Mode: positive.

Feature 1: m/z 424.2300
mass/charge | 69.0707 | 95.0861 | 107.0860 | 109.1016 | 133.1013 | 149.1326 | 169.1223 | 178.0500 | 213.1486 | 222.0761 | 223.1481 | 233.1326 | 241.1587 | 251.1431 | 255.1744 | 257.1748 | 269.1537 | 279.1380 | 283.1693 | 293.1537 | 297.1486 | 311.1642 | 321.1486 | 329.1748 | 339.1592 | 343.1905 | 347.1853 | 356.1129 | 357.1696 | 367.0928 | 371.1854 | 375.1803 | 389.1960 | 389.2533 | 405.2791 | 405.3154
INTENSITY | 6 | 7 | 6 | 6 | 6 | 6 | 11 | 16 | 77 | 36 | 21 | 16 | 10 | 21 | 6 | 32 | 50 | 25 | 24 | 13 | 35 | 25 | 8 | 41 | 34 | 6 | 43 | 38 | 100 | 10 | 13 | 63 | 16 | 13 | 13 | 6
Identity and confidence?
Low-mass fragments fit 149.1326 C11H17+, 133.1013 C10H13+, 109.1016 C8H13+, 107.0860 C8H11+, 95.0861 C7H11+, 69.0707 C5H9+. It comes off at 35.9 min.

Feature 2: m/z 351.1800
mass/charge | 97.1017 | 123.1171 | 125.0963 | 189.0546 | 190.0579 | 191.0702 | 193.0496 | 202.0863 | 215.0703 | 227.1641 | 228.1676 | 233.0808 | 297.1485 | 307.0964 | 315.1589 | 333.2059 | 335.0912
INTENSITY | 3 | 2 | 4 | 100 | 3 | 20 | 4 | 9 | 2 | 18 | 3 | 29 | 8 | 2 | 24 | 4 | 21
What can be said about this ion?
Ion C19H27O6+, likely [M+H]+ of C19H26O6; structure open. It comes off at 36.0 min.
Fragment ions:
  m/z 189.0546 C11H9O3+
  m/z 191.0702 C11H11O3+
  m/z 193.0496 C10H9O4+
  m/z 227.1641 C13H23O3+
  m/z 233.0808 C13H13O4+
  m/z 297.1485 C19H21O3+ (3 H2O lost)
  m/z 315.1589 C19H23O4+ (2 H2O lost)

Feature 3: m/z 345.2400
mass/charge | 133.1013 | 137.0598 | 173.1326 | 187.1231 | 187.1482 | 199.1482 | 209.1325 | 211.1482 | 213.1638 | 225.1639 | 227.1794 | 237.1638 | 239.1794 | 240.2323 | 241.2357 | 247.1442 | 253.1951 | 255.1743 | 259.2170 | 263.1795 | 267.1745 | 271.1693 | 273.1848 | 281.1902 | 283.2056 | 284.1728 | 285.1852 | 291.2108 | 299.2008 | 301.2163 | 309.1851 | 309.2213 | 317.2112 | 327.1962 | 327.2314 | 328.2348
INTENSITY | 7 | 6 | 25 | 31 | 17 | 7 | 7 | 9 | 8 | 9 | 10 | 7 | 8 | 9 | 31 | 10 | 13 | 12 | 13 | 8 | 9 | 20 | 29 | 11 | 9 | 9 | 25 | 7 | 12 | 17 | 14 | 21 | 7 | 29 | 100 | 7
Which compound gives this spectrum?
Low-mass fragments fit 133.1013 C10H13+. It comes off at 36.1 min.

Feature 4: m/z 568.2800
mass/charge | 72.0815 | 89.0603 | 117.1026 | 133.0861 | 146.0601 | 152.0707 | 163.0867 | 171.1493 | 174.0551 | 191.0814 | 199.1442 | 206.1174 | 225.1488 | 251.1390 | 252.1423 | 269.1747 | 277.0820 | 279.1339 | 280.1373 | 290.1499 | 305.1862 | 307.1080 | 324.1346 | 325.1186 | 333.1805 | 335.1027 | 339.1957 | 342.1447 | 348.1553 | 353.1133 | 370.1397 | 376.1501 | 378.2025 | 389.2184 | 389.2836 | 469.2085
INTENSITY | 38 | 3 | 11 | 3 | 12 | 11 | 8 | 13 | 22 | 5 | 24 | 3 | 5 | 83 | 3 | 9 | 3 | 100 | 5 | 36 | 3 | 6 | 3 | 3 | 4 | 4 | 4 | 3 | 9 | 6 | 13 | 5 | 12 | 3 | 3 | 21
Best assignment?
Low-mass fragments fit 117.1026 C5H13N2O+, 72.0815 C4H10N+. Ranked ion formulas (unconfirmed): C34H38N3O5+, score 0.10. It comes off at 36.1 min.

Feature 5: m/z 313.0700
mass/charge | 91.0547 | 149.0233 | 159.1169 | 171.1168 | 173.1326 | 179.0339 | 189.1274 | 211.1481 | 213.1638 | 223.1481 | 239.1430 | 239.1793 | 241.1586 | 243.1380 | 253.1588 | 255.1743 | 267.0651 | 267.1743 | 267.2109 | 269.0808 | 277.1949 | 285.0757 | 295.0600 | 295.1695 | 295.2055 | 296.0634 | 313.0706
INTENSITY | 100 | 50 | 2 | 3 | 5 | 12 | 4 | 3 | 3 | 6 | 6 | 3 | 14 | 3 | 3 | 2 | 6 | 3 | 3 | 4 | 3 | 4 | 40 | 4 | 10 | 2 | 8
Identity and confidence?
Ion C17H13O6+, likely [M+H]+ of C17H12O6; structure open. It comes off at 36.1 min.
Fragment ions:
  m/z 91.0547 C7H7+
  m/z 149.0233 C8H5O3+
  m/z 179.0339 C9H7O4+
  m/z 267.0651 C16H11O4+ (CH2O2 lost)
  m/z 295.0600 C17H11O5+ (H2O lost)
  m/z 313.0706 precursor

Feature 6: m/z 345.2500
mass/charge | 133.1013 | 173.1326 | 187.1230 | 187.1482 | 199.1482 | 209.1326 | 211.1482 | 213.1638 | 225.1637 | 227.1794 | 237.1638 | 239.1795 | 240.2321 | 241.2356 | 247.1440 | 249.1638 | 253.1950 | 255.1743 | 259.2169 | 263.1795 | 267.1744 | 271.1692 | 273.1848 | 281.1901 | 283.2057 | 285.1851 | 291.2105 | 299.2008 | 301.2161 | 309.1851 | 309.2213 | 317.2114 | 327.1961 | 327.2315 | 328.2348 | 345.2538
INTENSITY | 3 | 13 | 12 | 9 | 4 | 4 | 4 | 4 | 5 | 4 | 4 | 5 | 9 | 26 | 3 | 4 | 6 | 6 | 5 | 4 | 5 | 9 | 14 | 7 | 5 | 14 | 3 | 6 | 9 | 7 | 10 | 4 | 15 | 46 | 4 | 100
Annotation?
Low-mass fragments fit 133.1013 C10H13+. It comes off at 36.2 min.

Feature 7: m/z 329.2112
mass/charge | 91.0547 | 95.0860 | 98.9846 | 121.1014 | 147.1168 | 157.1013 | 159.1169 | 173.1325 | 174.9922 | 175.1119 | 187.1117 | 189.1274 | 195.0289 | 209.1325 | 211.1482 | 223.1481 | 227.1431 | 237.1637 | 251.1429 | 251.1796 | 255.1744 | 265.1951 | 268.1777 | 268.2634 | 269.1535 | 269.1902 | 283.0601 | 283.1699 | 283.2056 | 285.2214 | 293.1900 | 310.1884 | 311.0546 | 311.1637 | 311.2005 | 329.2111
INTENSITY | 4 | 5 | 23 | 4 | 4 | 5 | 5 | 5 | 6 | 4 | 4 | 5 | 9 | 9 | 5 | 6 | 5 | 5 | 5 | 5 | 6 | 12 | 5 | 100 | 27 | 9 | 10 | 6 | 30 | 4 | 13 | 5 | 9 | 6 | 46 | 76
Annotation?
The ion is C21H29O3+. It comes off at 36.2 min.
Fragment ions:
  m/z 91.0547 C7H7+
  m/z 95.0860 C7H11+
  m/z 121.1014 C9H13+
  m/z 147.1168 C11H15+
  m/z 157.1013 C12H13+
  m/z 159.1169 C12H15+
  m/z 173.1325 C13H17+
  m/z 175.1119 C12H15O+
  m/z 187.1117 C13H15O+
  m/z 189.1274 C13H17O+
  m/z 209.1325 C16H17+
  m/z 211.1482 C16H19+
  m/z 223.1481 C17H19+
  m/z 227.1431 C16H19O+
  m/z 237.1637 C18H21+ (C3H8O3 lost)
  m/z 251.1429 C18H19O+ (C3H10O2 lost)
  m/z 251.1796 C19H23+ (C2H6O3 lost)
  m/z 255.1744 C18H23O+ (C3H6O2 lost)
  m/z 265.1951 C20H25+ (CH2O2 + H2O lost)
  m/z 269.1535 C18H21O2+ (C3H8O lost)
  m/z 269.1902 C19H25O+ (C2H4O2 lost)
  m/z 283.1699 C19H23O2+ (C2H6O lost)
  m/z 283.2056 C20H27O+ (CH2O2 lost)
  m/z 285.2214 C20H29O+ (CO2 lost)
  m/z 293.1900 C21H25O+ (2 H2O lost)
  m/z 311.2005 C21H27O2+ (H2O lost)
  m/z 329.2111 precursor

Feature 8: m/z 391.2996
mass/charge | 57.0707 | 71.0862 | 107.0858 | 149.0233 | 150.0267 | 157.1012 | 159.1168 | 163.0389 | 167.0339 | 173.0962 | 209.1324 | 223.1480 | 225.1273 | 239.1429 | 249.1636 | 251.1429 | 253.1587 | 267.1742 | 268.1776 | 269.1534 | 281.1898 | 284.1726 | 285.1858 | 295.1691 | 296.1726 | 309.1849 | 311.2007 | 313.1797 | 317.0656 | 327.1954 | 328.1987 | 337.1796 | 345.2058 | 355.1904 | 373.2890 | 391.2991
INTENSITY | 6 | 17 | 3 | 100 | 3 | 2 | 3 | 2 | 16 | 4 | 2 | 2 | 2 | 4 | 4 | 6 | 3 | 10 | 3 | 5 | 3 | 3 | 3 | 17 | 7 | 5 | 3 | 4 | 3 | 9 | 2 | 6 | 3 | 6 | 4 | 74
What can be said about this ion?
Low-mass fragments fit 71.0862 C5H11+, 57.0707 C4H9+. It comes off at 36.3 min.

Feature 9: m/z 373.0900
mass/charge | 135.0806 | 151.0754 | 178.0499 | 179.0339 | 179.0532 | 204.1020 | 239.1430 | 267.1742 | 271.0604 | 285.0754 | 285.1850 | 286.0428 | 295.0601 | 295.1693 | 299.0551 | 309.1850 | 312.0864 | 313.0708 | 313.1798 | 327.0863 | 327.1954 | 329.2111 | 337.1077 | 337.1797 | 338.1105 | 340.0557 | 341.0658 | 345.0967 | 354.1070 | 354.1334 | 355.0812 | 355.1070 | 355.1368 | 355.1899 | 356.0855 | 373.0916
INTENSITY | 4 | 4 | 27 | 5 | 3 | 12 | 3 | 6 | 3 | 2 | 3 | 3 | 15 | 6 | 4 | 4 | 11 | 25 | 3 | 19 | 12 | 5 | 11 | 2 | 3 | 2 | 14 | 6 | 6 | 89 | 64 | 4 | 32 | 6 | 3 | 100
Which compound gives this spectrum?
Ion formula probably C17H18NaO8+. It comes off at 36.3 min.

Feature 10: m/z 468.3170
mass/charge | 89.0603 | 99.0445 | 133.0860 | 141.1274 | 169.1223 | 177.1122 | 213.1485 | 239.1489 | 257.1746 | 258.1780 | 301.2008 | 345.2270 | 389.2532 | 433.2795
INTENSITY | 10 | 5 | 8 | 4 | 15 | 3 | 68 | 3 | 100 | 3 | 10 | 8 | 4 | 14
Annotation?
Losses from the precursor: H2O + NH3 to 433.2795. Ranked ion formulas (unconfirmed): C22H46NO9+, score 0.77. If right, neutral C22H42O9, [M+NH4]+. Under C22H46NO9+: fragments: 433.2795 C22H41O8+, 257.1746 C14H25O4+, 213.1485 C12H21O3+, 169.1223 C10H17O2+, 133.0860 C6H13O3+, 99.0445 C5H7O2+, 89.0603 C4H9O2+. It comes off at 36.3 min.

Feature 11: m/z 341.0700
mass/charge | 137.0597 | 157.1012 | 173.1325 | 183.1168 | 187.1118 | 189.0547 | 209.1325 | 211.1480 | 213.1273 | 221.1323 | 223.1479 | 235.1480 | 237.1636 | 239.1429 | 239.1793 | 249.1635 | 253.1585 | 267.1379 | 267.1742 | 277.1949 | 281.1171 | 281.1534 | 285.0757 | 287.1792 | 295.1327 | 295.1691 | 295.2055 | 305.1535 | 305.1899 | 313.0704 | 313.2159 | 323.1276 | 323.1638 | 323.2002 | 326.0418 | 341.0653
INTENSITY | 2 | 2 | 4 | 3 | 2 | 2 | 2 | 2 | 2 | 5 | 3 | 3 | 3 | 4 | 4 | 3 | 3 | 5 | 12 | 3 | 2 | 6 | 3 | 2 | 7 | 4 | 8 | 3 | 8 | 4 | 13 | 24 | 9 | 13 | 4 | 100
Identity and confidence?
Low-mass fragments fit 173.1325 C13H17+, 157.1012 C12H13+. It comes off at 36.4 min.

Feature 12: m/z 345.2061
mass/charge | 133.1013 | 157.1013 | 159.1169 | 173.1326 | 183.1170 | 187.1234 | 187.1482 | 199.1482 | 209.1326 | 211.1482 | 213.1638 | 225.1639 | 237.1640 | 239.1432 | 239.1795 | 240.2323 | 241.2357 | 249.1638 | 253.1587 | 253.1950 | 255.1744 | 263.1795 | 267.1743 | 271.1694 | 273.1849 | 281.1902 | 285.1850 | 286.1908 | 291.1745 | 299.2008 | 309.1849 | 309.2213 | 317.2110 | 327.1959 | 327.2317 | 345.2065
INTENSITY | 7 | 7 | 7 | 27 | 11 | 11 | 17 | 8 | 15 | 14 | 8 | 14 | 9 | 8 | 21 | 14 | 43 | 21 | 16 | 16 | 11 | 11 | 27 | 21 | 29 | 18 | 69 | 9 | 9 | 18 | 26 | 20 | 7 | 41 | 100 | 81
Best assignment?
The ion is C21H29O4+. It comes off at 36.5 min.
Fragment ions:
  m/z 133.1013 C10H13+
  m/z 157.1013 C12H13+
  m/z 159.1169 C12H15+
  m/z 173.1326 C13H17+
  m/z 183.1170 C14H15+
  m/z 187.1482 C14H19+
  m/z 199.1482 C15H19+
  m/z 209.1326 C16H17+
  m/z 211.1482 C16H19+
  m/z 213.1638 C16H21+
  m/z 225.1639 C17H21+
  m/z 237.1640 C18H21+
  m/z 239.1432 C17H19O+
  m/z 239.1795 C18H23+
  m/z 249.1638 C19H21+ (C2H8O4 lost)
  m/z 253.1587 C18H21O+ (C3H8O3 lost)
  m/z 253.1950 C19H25+ (C2H4O4 lost)
  m/z 255.1744 C18H23O+ (C3H6O3 lost)
  m/z 263.1795 C20H23+ (CH6O4 lost)
  m/z 267.1743 C19H23O+ (C2H6O3 lost)
  m/z 271.1694 C18H23O2+ (C3H6O2 lost)
  m/z 273.1849 C18H25O2+ (C3H4O2 lost)
  m/z 281.1902 C20H25O+ (CH2O2 + H2O lost)
  m/z 285.1850 C19H25O2+ (C2H4O2 lost)
  m/z 291.1745 C21H23O+ (3 H2O lost)
  m/z 299.2008 C20H27O2+ (CH2O2 lost)
  m/z 309.1849 C21H25O2+ (2 H2O lost)
  m/z 317.2110 C20H29O3+ (CO lost)
  m/z 327.1959 C21H27O3+ (H2O lost)
  m/z 345.2065 precursor

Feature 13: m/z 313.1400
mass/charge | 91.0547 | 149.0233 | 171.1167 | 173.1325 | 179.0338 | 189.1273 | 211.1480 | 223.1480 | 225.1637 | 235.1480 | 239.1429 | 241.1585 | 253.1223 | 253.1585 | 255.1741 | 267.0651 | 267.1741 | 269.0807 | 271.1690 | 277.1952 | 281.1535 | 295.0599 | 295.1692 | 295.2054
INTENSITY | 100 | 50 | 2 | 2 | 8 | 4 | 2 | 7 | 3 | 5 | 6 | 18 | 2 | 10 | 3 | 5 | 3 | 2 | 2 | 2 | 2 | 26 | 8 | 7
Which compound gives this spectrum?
Low-mass fragments fit 91.0547 C7H7+. Ranked ion formulas (unconfirmed): C14H21N2O6+, score 0.10. It comes off at 36.5 min.

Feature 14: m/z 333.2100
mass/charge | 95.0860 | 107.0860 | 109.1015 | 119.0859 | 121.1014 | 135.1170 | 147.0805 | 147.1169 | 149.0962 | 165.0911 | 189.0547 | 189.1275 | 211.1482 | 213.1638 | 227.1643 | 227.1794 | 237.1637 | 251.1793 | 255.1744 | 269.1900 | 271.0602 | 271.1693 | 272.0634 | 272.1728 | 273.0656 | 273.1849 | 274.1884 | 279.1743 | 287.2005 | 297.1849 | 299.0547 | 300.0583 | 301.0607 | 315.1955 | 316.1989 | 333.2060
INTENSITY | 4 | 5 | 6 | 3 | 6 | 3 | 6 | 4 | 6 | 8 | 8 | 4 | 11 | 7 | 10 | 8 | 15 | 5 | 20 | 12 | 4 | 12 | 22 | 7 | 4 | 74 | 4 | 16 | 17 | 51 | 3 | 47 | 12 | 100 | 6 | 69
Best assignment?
Low-mass fragments fit 121.1014 C9H13+, 109.1015 C8H13+. It comes off at 36.7 min.

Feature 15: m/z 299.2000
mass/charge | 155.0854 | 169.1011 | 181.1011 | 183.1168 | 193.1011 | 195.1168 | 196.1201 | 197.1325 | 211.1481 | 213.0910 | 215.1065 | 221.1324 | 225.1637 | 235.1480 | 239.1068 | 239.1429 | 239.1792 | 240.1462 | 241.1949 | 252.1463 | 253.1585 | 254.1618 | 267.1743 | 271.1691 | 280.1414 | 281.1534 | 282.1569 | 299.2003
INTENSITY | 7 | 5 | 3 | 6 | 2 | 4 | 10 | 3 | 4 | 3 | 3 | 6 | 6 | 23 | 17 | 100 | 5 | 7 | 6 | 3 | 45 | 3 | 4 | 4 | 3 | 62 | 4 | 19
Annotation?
Ion formula probably C20H27O2+. It comes off at 37.0 min.
Fragment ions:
  m/z 155.0854 C12H11+
  m/z 169.1011 C13H13+
  m/z 183.1168 C14H15+
  m/z 195.1168 C15H15+
  m/z 211.1481 C16H19+ (C4H8O2 lost)
  m/z 221.1324 C17H17+ (C3H10O2 lost)
  m/z 225.1637 C17H21+ (C3H6O2 lost)
  m/z 235.1480 C18H19+ (C2H8O2 lost)
  m/z 239.1429 C17H19O+ (C3H8O lost)
  m/z 239.1792 C18H23+ (C2H4O2 lost)
  m/z 241.1949 C18H25+ (C2H2O2 lost)
  m/z 253.1585 C18H21O+ (C2H6O lost)
  m/z 299.2003 precursor

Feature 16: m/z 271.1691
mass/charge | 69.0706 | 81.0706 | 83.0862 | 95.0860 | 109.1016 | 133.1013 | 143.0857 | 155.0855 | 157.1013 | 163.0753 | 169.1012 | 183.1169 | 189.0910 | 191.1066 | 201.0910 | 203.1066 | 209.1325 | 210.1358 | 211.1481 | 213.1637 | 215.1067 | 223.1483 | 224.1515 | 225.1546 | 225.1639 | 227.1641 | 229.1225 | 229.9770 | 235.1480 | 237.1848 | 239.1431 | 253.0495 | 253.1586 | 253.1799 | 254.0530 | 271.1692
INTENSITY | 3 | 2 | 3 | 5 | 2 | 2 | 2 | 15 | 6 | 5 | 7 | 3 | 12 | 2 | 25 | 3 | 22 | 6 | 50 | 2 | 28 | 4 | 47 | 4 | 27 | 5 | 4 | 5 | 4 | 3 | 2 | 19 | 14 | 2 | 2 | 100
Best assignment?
Ion C18H23O2+, likely [M+H]+ of C18H22O2; structure open. It comes off at 37.0 min.
Fragment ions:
  m/z 69.0706 C5H9+
  m/z 81.0706 C6H9+
  m/z 83.0862 C6H11+
  m/z 95.0860 C7H11+
  m/z 109.1016 C8H13+
  m/z 133.1013 C10H13+
  m/z 143.0857 C11H11+
  m/z 155.0855 C12H11+
  m/z 157.1013 C12H13+
  m/z 163.0753 C10H11O2+
  m/z 169.1012 C13H13+
  m/z 183.1169 C14H15+ (C4H8O2 lost)
  m/z 189.0910 C12H13O2+ (C6H10 lost)
  m/z 191.1066 C12H15O2+ (C6H8 lost)
  m/z 201.0910 C13H13O2+ (C5H10 lost)
  m/z 203.1066 C13H15O2+ (C5H8 lost)
  m/z 209.1325 C16H17+ (C2H6O2 lost)
  m/z 211.1481 C16H19+ (C2H4O2 lost)
  m/z 215.1067 C14H15O2+ (C4H8 lost)
  m/z 223.1483 C17H19+ (CH4O2 lost)
  m/z 225.1639 C17H21+ (CH2O2 lost)
  m/z 229.1225 C15H17O2+ (C3H6 lost)
  m/z 235.1480 C18H19+ (2 H2O lost)
  m/z 239.1431 C17H19O+ (CH4O lost)
  m/z 253.1586 C18H21O+ (H2O lost)
  m/z 271.1692 precursor

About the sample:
Organism or sample type: Aspergillus nidulans
Acquired on: Q Exactive
Preparation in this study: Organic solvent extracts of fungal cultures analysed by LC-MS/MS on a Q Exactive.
Strain: FGSC A4
Genotype: wild type
Extract: organic solvent extract
Project: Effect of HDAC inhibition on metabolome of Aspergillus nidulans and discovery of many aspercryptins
